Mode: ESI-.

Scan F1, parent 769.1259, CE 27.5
++++ 50-100% at m/z 135.0453 [C8H7O2-], 149.0092 [C4H5O6-], 179.0350 [C9H7O4-], 311.0409 [C13H11O9-].
+++ 15-50% at m/z 293.0305 [C13H9O8-].
++ 4-15% at m/z 72.9931 [C2HO3-], 87.0088 [C3H3O3-], 112.9880 [C4HO4-], 161.0244 [C9H5O3-], 219.0298 [C11H7O5-].
+ 0-4% at m/z 59.0138, 103.0037, 105.0195, 107.0500, 109.0297, 130.9984, 133.0144, 133.0296, 134.0378, 136.0486, 139.0033, 150.0130, 163.0403, 180.0384, 191.0349, 253.0874, 312.0454, 473.0715.
Assignment: Tentative composition C35H29O20-. Confidence 0.82.

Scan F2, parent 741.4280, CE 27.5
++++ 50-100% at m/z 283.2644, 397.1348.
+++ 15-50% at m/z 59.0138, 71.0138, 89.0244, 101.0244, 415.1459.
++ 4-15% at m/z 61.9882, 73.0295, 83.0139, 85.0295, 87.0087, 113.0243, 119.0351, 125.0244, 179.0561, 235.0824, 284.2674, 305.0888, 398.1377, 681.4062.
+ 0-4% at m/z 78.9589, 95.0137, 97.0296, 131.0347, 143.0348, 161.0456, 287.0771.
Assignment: Fragments with one fitting formula: 125.0244 C6H5O3-, 119.0351 C4H7O4-, 113.0243 C5H5O3-, 101.0244 C4H5O3-, 89.0244 C3H5O3-, 85.0295 C4H5O2-, 71.0138 C3H3O2-, 59.0138 C2H3O2-. Formula: undetermined. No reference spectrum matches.

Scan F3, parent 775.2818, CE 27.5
++++ 50-100% at m/z 96.9601.
+++ 15-50% at m/z 165.0193 [C8H5O4-], 180.0427 [C9H8O4-•], 195.0662 [C10H11O4-], 225.0768 [C11H13O5-], 387.1447 [C21H23O7-], 565.2083 [C31H33O10-], 613.2281 [C32H37O12-].
++ 4-15% at m/z 136.0163, 137.0245 [C7H5O3-], 151.0398 [C8H7O3-], 166.0271, 179.0349 [C9H7O4-], 181.0504 [C9H9O4-], 210.0533, 566.2098.
+ 0-4% at m/z 59.0136, 69.9206, 69.9240, 71.0138, 78.9589, 79.9573, 89.0244, 190.0636, 356.1243, 357.1331, 372.1203, 614.2350.
Assignment: Likely formula C38H48O17 ([M-H]-, ion C38H47O17-). Likely class: Lignan glycosides. Confidence 0.96.

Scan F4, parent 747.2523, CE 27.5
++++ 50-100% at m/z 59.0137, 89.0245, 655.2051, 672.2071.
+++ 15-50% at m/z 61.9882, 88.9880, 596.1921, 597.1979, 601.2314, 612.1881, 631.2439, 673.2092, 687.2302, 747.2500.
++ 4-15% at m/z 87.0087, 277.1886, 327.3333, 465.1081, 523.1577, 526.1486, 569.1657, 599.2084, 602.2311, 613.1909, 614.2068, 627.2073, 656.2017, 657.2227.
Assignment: Mass differences fit C2H4O2 to 687.2302. Fragments with one fitting formula: 89.0245 C3H5O3-, 87.0087 C3H3O3-, 59.0137 C2H3O2-. Formula candidates: C37H39N4O13- (score 0.13, explains 93%). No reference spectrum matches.

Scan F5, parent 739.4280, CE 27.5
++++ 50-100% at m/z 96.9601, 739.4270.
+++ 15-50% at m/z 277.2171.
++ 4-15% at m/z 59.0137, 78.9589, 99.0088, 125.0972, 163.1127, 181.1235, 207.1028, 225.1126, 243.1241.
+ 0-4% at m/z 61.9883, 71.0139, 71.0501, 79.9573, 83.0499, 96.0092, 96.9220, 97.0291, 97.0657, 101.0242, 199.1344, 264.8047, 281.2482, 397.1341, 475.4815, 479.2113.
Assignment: Fragments with one fitting formula: 163.1127 C11H15O-, 99.0088 C4H3O3-. Formula: undetermined. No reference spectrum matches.

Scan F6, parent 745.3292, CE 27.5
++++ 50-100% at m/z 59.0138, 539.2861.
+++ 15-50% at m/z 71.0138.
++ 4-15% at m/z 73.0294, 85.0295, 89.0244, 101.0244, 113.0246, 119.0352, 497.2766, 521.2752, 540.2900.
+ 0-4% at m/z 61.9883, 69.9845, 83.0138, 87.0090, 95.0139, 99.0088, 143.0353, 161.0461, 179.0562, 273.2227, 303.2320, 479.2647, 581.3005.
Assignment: Fragments with one fitting formula: 113.0246 C5H5O3-, 101.0244 C4H5O3-, 89.0244 C3H5O3-, 85.0295 C4H5O2-, 73.0294 C3H5O2-, 71.0138 C3H3O2-, 59.0138 C2H3O2-. Formula: undetermined. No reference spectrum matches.

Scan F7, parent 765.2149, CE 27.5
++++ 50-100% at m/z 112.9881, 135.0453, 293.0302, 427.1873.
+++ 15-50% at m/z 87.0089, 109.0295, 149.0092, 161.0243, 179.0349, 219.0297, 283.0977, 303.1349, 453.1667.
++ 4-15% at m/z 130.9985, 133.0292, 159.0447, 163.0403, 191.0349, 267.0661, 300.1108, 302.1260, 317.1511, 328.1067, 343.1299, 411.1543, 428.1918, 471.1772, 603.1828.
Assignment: Fragments with one fitting formula: 109.0295 C6H5O2-, 87.0089 C3H3O3-. Formula: undetermined. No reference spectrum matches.

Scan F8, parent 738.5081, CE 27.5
++++ 50-100% at m/z 279.2325 [C18H31O2-], 738.5091 [C41H73NO8P- (precursor)].
+++ 15-50% at m/z 78.9591 [O3P-], 215.8241, 239.0636, 277.2171 [C18H29O2-], 313.6969, 507.5269, 622.7010, 694.6040.
Assignment: Likely formula C41H74NO8P ([M-H]-, ion C41H73NO8P-). Likely class: Glycerophospholipids. Confidence 0.91.

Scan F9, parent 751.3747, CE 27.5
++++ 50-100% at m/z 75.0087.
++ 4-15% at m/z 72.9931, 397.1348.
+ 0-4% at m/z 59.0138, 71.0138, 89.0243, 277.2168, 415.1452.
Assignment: Fragments with one fitting formula: 75.0087 C2H3O3-. Formula candidates: C40H55N4O8S- (score 0.16, explains 100%). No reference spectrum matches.

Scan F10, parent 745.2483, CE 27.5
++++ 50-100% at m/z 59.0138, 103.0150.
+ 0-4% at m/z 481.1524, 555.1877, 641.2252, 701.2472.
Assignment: Fragments with one fitting formula: 59.0138 C2H3O2-. Formula candidates: C35H41N2O16- (score 0.11, explains 100%). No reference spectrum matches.

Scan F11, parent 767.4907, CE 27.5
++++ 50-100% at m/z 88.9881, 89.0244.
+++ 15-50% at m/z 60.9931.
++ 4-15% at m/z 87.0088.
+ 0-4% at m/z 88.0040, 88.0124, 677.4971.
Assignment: Fragments with one fitting formula: 89.0244 C3H5O3-, 87.0088 C3H3O3-. Formula: undetermined. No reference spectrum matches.

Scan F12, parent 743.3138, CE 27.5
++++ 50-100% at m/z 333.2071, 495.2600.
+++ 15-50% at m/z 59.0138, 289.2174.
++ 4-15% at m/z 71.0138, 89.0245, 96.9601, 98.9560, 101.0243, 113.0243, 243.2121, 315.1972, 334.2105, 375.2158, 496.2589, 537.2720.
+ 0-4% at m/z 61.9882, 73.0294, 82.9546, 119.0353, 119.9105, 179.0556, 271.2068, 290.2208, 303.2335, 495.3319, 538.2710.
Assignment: Fragments with one fitting formula: 113.0243 C5H5O3-, 101.0243 C4H5O3-, 89.0245 C3H5O3-, 71.0138 C3H3O2-, 59.0138 C2H3O2-. Formula: undetermined. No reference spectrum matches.

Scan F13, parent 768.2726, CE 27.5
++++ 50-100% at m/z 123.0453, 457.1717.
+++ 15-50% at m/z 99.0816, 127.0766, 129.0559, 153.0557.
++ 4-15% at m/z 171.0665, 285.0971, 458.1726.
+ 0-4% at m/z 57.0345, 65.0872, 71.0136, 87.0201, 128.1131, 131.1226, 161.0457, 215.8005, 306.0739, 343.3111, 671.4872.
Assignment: Fragments with one fitting formula: 171.0665 C8H11O4-, 153.0557 C8H9O3-, 129.0559 C6H9O3-, 127.0766 C7H11O2-, 123.0453 C7H7O2-, 99.0816 C6H11O-. Formula: undetermined. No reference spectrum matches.

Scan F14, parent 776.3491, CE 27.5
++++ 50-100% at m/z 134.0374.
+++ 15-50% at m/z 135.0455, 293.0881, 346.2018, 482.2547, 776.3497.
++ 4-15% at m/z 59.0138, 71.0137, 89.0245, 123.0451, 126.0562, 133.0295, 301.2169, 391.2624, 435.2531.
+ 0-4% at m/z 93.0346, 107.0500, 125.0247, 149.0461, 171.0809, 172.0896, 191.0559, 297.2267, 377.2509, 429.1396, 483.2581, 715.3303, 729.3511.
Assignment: Fragments with one fitting formula: 126.0562 C6H8NO2-, 123.0451 C7H7O2-, 89.0245 C3H5O3-, 71.0137 C3H3O2-, 59.0138 C2H3O2-. Formula: undetermined. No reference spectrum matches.

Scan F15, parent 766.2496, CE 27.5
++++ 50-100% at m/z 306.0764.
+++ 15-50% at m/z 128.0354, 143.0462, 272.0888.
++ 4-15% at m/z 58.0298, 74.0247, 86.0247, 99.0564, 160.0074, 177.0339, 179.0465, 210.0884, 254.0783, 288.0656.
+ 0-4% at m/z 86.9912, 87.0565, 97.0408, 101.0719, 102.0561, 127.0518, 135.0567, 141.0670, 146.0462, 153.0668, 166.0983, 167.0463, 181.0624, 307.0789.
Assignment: Fragments with one fitting formula: 143.0462 C5H7N2O3-, 128.0354 C5H6NO3-, 99.0564 C4H7N2O-, 74.0247 C2H4NO2-, 58.0298 C2H4NO-. Formula: undetermined. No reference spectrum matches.

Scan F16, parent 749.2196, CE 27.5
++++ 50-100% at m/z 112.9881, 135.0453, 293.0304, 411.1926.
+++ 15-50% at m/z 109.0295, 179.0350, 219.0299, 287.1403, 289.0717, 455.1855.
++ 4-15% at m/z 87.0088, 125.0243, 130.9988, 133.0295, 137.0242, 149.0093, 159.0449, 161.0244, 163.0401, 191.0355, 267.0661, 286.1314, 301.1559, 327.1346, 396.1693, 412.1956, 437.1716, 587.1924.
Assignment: Fragments with one fitting formula: 137.0242 C7H5O3-, 125.0243 C6H5O3-, 109.0295 C6H5O2-, 87.0088 C3H3O3-. Formula candidates: C37H37N2O15- (score 0.24, explains 96%). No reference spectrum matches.

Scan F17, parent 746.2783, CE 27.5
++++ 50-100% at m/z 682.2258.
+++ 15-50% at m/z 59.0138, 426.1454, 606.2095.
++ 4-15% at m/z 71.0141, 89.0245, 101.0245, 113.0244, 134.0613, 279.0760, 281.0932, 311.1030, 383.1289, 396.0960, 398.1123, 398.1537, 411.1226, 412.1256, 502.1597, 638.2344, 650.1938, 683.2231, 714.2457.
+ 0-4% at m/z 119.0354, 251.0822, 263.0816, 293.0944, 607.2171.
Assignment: Fragments with one fitting formula: 101.0245 C4H5O3-, 89.0245 C3H5O3-, 71.0141 C3H3O2-, 59.0138 C2H3O2-. Formula: undetermined. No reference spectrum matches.

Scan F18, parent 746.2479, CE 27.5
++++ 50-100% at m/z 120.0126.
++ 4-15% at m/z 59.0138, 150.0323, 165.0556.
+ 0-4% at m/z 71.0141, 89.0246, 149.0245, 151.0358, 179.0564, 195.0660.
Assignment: Fragments with one fitting formula: 59.0138 C2H3O2-. Formula candidates: C36H44NO14S- (score 0.15, explains 96%). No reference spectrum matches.

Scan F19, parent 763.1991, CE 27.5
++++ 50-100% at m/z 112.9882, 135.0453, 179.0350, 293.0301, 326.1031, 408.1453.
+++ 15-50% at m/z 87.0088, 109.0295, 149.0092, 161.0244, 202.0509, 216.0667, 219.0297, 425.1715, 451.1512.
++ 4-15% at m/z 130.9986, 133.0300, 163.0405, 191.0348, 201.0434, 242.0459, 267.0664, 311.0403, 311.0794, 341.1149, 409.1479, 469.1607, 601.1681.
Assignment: Fragments with one fitting formula: 109.0295 C6H5O2-, 87.0088 C3H3O3-. Formula: undetermined. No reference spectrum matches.

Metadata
Source given for the study: Sagittaria trifolia
Instrument: Q Exactive
Data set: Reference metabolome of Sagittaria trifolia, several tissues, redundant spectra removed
